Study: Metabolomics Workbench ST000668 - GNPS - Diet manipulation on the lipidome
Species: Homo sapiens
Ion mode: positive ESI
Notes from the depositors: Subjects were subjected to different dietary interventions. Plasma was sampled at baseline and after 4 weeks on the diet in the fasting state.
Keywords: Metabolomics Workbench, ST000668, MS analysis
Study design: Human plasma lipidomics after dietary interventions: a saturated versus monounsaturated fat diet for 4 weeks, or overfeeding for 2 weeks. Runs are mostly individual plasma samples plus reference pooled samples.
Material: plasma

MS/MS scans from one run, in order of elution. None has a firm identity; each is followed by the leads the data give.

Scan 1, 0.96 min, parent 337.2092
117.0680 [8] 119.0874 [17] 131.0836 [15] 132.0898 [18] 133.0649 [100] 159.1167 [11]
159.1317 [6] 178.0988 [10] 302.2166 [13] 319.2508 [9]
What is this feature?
Formula candidates: C18H29N2O4+ (47% of fragment height). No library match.

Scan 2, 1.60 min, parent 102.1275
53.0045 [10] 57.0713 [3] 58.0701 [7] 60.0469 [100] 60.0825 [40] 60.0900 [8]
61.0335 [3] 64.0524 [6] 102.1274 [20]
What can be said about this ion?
Ion formula probably C6H16N+. Much of the strong signal is not assigned to this ion.

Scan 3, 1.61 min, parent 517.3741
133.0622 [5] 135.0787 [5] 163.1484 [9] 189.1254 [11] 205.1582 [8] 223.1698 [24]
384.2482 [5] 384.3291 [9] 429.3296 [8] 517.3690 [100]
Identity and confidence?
Small ions: 163.1484 C12H19+. No confident formula. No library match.

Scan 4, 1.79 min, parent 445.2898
133.0858 [5] 149.0233 [4] 177.1118 [9] 195.1224 [100](C8H19O5+) 321.2108 [4] 338.2115 [2]
363.3091 [50](C20H43O5+ (C2H3KO lost)) 380.3383 [28] 445.2939 [19](C22H46KO6+ (precursor))
Annotation?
Likely formula C22H46O6 ([M+K]+, ion C22H46KO6+). Another ion of the same compound would help confirm this. Estimated probability 0.81.

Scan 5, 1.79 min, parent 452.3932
149.0225 [9] 177.1132 [7] 195.1227 [100](C8H19O5+) 239.1482 [5](C10H23O6+) 320.2074 [7] 325.2067 [5]
363.3090 [66](C20H43O5+ (C4H11NO lost)) 380.3347 [34] 445.2923 [43] 452.3942 [24](C24H54NO6+ (precursor))
What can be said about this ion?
Likely formula C24H50O6 ([M+NH4]+, ion C24H54NO6+). Estimated probability 0.71.
Candidates for C24H50O6 [M+NH4]+, with the chance of each: CCCCCCCCCCCCCCOCCOCCOCCOCCOCCO, p=0.39; not listed, p=0.61

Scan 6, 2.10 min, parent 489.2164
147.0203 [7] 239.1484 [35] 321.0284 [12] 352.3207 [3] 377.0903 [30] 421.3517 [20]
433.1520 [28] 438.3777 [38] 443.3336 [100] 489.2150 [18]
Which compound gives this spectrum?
Ion formula probably C23H39O7P2+. Another ion of the same compound would help confirm this. Much of the strong signal is not assigned to this ion.

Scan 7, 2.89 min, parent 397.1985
119.0858 [20](C9H11+) 149.0231 [100](C8H5O3+) 167.0343 [16](C8H7O4+) 191.0702 [3] 239.2401 [5] 313.2758 [14]
331.2766 [8] 369.2957 [19] 391.2801 [6] 391.3516 [5]
Which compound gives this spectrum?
Ion formula probably C24H29O5+. This scan alone may not settle the call. Estimated probability 0.72.
Candidates for C24H30O6 [M+H-H2O]+, with the chance of each: Dimethyldibenzylidene sorbitol, Cc1ccc(C2OC3COC(c4ccc(C)c(C)c4)OC3C(C(O)CO)O2)cc1C, p=0.13; Cc1ccc(C)c(C2OC3COC(c4cc(C)ccc4C)OC3C(C(O)CO)O2)c1, p=0.03; not listed, p=0.84

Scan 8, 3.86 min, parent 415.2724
88.1153 [3] 119.0853 [11](C9H11+) 133.0665 [3] 196.9144 [1] 210.2098 [2] 303.1369 [1]
303.1481 [6](C20H19N2O+) 415.2717 [100](C28H35N2O+ (precursor))
What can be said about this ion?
Ion formula probably C28H35N2O+. Estimated probability 0.71.

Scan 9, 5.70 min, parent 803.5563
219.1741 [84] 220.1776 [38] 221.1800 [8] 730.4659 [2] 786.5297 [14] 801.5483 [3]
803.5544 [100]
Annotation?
Ion formula probably C48H73N4O6+. What was isolated is the M+2 isotope of that ion. Estimated probability 0.68.

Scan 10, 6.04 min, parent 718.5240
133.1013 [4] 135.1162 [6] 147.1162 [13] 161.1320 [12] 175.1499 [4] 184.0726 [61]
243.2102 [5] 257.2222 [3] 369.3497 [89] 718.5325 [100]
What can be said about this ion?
Small ions: 161.1320 C12H17+, 147.1162 C11H15+, 135.1162 C10H15+. No confident formula. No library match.

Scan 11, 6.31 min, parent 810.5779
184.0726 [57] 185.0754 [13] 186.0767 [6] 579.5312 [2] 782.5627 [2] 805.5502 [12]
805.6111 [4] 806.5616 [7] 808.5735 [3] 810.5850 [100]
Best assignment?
Ion formula probably C47H82NNaO6P+. Another ion of the same compound would help confirm this. Estimated probability 0.78.

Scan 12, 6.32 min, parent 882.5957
184.0717 [14](C9H12O4+•) 605.5450 [5] 782.5673 [5] 805.5460 [6] 806.5627 [31](C46H81NO8P+ (C6H4 lost)) 808.5898 [3]
809.5773 [100] 810.5822 [85] 864.6197 [5] 882.5880 [12]
Best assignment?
Ion formula probably C52H85NO8P+. Estimated probability 0.51.

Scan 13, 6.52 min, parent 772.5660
184.0723 [9] 575.5003 [100](C37H67O4+) 716.5167 [52](C43H72O8+•) 772.5762 [27](C46H78NO8+ (precursor))
What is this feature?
Ion formula probably C46H78NO8+. Estimated probability 0.61.

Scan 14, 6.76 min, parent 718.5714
184.0727 [33](C5H15NO4P+) 577.5144 [7](C37H69O4+) 579.5308 [85](C37H71O4+) 694.5344 [13] 718.5723 [100](C40H81NO7P+ (precursor))
What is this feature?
Likely formula C40H80NO7P ([M+H]+, ion C40H81NO7P+). This scan alone may not settle the call. Estimated probability 0.80.

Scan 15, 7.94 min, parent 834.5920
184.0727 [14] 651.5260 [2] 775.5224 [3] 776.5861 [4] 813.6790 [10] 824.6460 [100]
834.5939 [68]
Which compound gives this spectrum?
The ion is C48H85NO8P+. Much of the strong signal is not assigned to this ion.
